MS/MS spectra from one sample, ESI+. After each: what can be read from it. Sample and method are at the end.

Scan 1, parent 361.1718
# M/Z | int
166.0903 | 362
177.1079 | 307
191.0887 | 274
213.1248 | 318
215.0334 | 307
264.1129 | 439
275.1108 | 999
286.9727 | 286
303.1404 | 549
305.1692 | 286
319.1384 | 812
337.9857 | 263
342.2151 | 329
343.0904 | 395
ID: No annotation. It comes off at 2.7 min.

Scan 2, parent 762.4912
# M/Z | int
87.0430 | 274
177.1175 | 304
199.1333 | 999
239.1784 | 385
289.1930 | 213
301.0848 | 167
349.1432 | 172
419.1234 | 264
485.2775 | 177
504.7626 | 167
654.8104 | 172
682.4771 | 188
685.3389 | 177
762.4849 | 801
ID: Small ions: 87.0430 C4H7O2+. It comes off at 4.3 min.

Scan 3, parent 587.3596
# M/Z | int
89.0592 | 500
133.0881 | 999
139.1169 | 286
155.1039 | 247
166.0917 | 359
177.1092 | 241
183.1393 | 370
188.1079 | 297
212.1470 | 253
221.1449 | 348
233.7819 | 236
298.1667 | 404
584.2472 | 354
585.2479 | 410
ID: Small ions: 89.0592 C4H9O2+. Possible markers: 89.0592 (polyethylene glycol unit). It comes off at 4.6 min.

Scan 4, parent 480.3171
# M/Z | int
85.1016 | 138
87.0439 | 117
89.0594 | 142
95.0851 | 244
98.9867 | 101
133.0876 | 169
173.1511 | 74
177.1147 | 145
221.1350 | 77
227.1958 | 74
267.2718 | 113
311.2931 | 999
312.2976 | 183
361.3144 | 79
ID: Small ions: 95.0851 C7H11+, 89.0594 C4H9O2+, 87.0439 C4H7O2+, 85.1016 C6H13+. It comes off at 7.9 min.

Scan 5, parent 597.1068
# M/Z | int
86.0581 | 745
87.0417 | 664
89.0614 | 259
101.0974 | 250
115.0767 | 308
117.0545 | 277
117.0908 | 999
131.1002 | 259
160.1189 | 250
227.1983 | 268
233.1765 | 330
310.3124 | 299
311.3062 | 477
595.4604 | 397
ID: Small ions: 117.0545 C5H9O3+. It comes off at 8.8 min.

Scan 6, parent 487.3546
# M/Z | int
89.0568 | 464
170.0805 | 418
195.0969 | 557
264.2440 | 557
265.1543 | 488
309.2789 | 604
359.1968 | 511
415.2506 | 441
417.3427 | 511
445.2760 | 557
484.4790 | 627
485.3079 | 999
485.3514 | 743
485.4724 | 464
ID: Best ion formula, uncertain: C26H51N2O4S+. A better scan would help confirm this. It comes off at 9.3 min.

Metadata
Organism: Homo sapiens
Instrument: maXis impact HD
This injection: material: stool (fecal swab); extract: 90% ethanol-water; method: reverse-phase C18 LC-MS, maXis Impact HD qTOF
Title: American Gut Phase 1 - Metabolomics
MassIVE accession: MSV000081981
